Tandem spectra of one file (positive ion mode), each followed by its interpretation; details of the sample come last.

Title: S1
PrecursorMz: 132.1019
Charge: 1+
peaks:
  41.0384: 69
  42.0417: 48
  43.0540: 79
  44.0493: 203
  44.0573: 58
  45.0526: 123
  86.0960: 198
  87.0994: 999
Ion formula C6H14NO2+; adduct and structure open. Some main peaks are unassigned, so the spectrum may be mixed. RT = 6.6 min Energy setting: 35.

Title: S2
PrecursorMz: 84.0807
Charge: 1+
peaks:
  41.0384: 77  # C3H5+ (loss of C2H5N)
  42.0336: 306  # C2H4N+ (loss of C3H6)
  43.0176: 457
  43.0370: 97
  43.0415: 30
  55.0540: 60  # C4H7+ (loss of CH3N)
  56.0492: 115  # C3H6N+ (loss of C2H4)
  57.0696: 79  # C4H9+ (loss of HCN)
  65.0383: 20
  67.0539: 106  # C5H7+ (loss of NH3)
  68.0492: 90  # C4H6N+ (loss of CH4)
  69.0570: 111
  82.0648: 39
  84.0804: 999  # precursor
Tentative composition C5H10N+. RT = 6.6 min Energy setting: 35.

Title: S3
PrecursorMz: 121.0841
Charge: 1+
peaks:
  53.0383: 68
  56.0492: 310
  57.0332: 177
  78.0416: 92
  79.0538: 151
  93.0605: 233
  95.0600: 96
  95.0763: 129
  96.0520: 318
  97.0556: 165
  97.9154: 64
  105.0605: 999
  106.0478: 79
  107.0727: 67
Tentative composition C8H10N+. What was isolated is the M+1 isotope of that ion. RT = 6.6 min Energy setting: 35.

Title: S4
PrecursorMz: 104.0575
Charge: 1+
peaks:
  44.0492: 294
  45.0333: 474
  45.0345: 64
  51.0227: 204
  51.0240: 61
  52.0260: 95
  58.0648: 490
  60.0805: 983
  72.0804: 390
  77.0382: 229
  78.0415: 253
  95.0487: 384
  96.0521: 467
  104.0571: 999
Ion formula C8H7+; adduct and structure open. What was isolated is the M+1 isotope of that ion. RT = 6.6 min Energy setting: 35.

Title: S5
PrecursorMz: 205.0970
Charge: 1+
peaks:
  74.0234: 60  # C2H4NO2+ (loss of C9H9N)
  91.0538: 140  # C7H7+ (loss of C4H6N2O2)
  115.0537: 138  # C9H7+ (loss of C2H6N2O2)
  117.0569: 70
  117.0695: 51  # C9H9+ (loss of C2H4N2O2)
  118.0646: 999  # C8H8N+ (loss of C3H5NO2)
  132.0802: 186  # C9H10N+ (loss of C2H3NO2)
  142.0647: 50  # C10H8N+ (loss of CH5NO2)
  143.0725: 102  # C10H9N+•
  144.0802: 194  # C10H10N+ (loss of CH3NO2)
  146.0595: 791  # C9H8NO+ (loss of C2H5NO)
  159.0912: 77  # C10H11N2+ (loss of CH2O2)
  170.0596: 54  # C11H8NO+ (loss of H2O + NH3)
  188.0700: 413  # C11H10NO2+ (loss of NH3)
Likely formula C11H12N2O2 ([M+H]+, ion C11H13N2O2+). Class: Indoles and derivatives. RT = 6.6 min Energy setting: 35.
Possible structures for C11H12N2O2 [M+H]+ (probability): Tryptophan, NC(Cc1c[nH]c2ccccc12)C(=O)O, p=30%; other, p=70%

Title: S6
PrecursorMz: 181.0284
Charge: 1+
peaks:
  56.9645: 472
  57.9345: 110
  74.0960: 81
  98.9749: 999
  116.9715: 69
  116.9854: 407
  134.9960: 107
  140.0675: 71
Reads as inorganic or metal-containing ion. RT = 6.6 min Energy setting: 35.

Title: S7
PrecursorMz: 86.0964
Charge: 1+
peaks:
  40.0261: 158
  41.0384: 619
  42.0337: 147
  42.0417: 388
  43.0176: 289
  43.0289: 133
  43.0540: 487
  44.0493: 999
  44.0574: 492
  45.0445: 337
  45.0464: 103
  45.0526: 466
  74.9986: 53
Ion formula C5H12N+; adduct and structure open. Possibly formed in the source. Some main peaks are unassigned, so the spectrum may be mixed. RT = 6.6 min Energy setting: 35.

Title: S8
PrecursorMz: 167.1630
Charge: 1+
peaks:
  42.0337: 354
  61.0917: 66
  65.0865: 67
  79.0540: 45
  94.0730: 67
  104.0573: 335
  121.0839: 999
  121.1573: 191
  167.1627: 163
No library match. No confident formula. Neutral losses: CH2O2 to 121.1573. RT = 6.6 min Energy setting: 35.

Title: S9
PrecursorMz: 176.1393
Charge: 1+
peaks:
  58.0648: 138  # C3H8N+ (loss of C4H10N2O2)
  59.0601: 42  # C2H7N2+ (loss of C5H11NO2)
  59.0727: 170
  118.0858: 999  # C5H12NO2+ (loss of C2H6N2)
Tentative composition C7H18N3O2+. RT = 6.6 min Energy setting: 35.

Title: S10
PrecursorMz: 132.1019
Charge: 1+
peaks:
  41.0384: 96  # C3H5+ (loss of C3H9NO2)
  43.0540: 100  # C3H7+ (loss of C3H7NO2)
  44.0493: 302  # C2H6N+ (loss of C4H8O2)
  86.0961: 999  # C5H12N+ (loss of CH2O2)
Likely Leucine, CC(C)CC(N)C(=O)O or a close isomer (C6H13NO2, [M+H]+). Class: Carboxylic acids and derivatives. RT = 6.6 min Energy setting: 35.
Possible structures for C6H13NO2 [M+H]+ (probability): Leucine, CC(C)CC(N)C(=O)O, p=41%; other, p=59%

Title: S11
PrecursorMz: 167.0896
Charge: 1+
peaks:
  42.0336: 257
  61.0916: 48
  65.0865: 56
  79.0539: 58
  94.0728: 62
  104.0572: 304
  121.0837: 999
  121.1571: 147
Ion formula C9H12NO2+; adduct and structure open. What was isolated is the M+1 isotope of that ion. The spectrum may be mixed. RT = 6.6 min Energy setting: 35.

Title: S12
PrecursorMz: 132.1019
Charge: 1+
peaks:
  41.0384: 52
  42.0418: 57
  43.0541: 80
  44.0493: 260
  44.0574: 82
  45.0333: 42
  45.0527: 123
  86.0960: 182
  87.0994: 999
Ion formula C6H14NO2+; adduct and structure open. Some main peaks are unassigned, so the spectrum may be mixed. RT = 6.6 min Energy setting: 35.

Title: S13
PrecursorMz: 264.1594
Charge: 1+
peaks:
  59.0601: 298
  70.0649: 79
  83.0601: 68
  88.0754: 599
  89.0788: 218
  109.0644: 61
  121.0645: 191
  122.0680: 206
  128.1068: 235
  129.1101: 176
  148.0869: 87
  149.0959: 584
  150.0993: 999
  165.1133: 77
Likely formula C15H21NO3 ([M+H]+, ion C15H22NO3+). Some main peaks are unassigned, so the spectrum may be mixed. RT = 6.6 min Energy setting: 35.

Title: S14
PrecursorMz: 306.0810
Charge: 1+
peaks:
  174.0382: 999  # C5H5N5NaO+ (loss of C5H8O4)
  306.0805: 51  # precursor
Tentative composition C10H13N5NaO5+. RT = 6.7 min Energy setting: 35.
Possible structures for C10H13N5O5 [M+Na]+ (probability): Guanosine, Nc1nc2c(ncn2C2OC(CO)C(O)C2O)c(=O)[nH]1, p=44%; other, p=56%

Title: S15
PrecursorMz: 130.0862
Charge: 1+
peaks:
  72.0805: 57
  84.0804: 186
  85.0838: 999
Likely formula C6H11NO2 ([M+H]+, ion C6H12NO2+). Some main peaks are unassigned, so the spectrum may be mixed. RT = 6.7 min Energy setting: 35.

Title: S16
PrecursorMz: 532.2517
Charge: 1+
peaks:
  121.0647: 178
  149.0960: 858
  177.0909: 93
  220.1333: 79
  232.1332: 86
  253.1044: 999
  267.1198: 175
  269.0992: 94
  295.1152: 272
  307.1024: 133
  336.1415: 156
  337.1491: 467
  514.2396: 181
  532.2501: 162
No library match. No confident formula. Neutral losses: H2O to 514.2396. Fragments with one fitting formula: 149.0960 C10H13O+, 121.0647 C8H9O+. RT = 6.7 min Energy setting: 35.

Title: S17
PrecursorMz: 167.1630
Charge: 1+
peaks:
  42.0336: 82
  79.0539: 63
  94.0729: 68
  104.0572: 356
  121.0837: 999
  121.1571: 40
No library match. No confident formula. The spectrum may be mixed. RT = 6.7 min Energy setting: 35.

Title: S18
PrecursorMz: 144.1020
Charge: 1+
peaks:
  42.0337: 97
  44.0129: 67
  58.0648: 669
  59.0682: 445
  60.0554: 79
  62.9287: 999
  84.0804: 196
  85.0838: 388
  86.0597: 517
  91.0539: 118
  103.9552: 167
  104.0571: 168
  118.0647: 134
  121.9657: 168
Tentative composition C7H14NO2+. Some main peaks are unassigned, so the spectrum may be mixed. RT = 6.7 min Energy setting: 35.

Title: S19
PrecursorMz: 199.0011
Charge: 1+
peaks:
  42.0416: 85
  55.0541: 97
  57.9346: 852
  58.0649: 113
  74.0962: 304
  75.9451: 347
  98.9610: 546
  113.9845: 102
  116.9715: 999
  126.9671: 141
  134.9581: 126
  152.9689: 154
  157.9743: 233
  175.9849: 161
Reads as inorganic or metal-containing ion. RT = 6.7 min Energy setting: 35.

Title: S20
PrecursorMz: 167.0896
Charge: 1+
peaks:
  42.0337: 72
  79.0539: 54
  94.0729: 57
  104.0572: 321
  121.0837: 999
Ion formula C9H12NO2+; adduct and structure open. What was isolated is the M+1 isotope of that ion. RT = 6.7 min Energy setting: 35.

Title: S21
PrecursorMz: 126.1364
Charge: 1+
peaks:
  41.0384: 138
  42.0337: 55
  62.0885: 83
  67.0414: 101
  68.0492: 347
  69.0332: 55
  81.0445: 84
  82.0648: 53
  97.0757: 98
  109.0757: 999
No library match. No confident formula. The spectrum may be mixed. RT = 6.7 min Energy setting: 35.

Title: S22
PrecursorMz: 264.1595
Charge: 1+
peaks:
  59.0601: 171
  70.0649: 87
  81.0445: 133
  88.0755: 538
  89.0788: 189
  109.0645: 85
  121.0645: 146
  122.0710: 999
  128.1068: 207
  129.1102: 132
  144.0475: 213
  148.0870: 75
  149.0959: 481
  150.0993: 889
Likely formula C15H21NO3 ([M+H]+, ion C15H22NO3+). Some main peaks are unassigned, so the spectrum may be mixed. RT = 6.7 min Energy setting: 35.

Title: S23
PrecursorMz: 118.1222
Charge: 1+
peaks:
  58.0649: 999  # C3H8N+ (loss of C3H8O)
  59.0727: 559
Likely formula C6H15NO ([M+H]+, ion C6H16NO+). The spectrum may be mixed. RT = 6.7 min Energy setting: 35.
Possible structures for C6H16NO [M]+ (probability): 2-methylcholine, CC(O)C[N+](C)(C)C, p=12%; 3-hydroxypropyl(trimethyl)azanium, C[N+](C)(C)CCCO, p=4%; other, p=84%

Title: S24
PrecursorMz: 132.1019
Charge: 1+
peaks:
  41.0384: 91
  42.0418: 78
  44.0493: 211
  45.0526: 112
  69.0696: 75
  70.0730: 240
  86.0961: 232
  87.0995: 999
Ion formula C6H14NO2+; adduct and structure open. Some main peaks are unassigned, so the spectrum may be mixed. RT = 6.8 min Energy setting: 35.

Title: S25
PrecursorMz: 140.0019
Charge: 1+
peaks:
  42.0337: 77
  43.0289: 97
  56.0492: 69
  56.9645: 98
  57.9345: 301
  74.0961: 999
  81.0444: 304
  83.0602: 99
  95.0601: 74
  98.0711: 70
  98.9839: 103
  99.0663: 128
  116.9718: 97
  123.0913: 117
Reads as inorganic or metal-containing ion. A better scan would help confirm this. RT = 6.8 min Energy setting: 35.

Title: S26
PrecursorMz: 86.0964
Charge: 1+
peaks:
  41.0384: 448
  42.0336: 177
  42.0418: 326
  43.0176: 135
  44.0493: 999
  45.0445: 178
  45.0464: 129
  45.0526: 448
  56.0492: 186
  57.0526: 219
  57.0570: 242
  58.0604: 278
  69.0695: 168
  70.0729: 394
Ion formula C5H12N+; adduct and structure open. Possibly formed in the source. Some main peaks are unassigned, so the spectrum may be mixed. RT = 6.8 min Energy setting: 35.

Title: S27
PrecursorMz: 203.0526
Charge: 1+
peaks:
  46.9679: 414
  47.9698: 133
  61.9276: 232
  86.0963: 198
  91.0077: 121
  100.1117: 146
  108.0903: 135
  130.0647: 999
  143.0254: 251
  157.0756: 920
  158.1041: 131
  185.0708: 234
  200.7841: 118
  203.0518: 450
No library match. No confident formula. Fragments with one fitting formula: 157.0756 C10H9N2+, 130.0647 C9H8N+. RT = 6.8 min Energy setting: 35.

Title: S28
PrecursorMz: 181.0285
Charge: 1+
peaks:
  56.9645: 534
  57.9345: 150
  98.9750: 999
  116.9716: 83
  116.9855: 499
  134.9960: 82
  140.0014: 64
Reads as inorganic or metal-containing ion. RT = 6.8 min Energy setting: 35.

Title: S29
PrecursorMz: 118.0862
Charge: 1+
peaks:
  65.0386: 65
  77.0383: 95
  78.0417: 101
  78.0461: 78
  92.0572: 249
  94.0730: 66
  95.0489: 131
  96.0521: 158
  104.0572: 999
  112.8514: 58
Ion formula C5H12NO2+; adduct and structure open. A better scan would help confirm this. Some main peaks are unassigned, so the spectrum may be mixed. RT = 6.8 min Energy setting: 35.

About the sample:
Source: Homo sapiens
Instrument: Thermo Orbitrap Fusion Lumos Tribrid
Sample: method: HILIC positive; clinical group: leukemia, short-term responder to CD19 CAR T therapy; time: day 28 after CAR T infusion; material: bone marrow serum; treatment: CD19 CAR T cell therapy; sample source: Bone marrow serum
Study: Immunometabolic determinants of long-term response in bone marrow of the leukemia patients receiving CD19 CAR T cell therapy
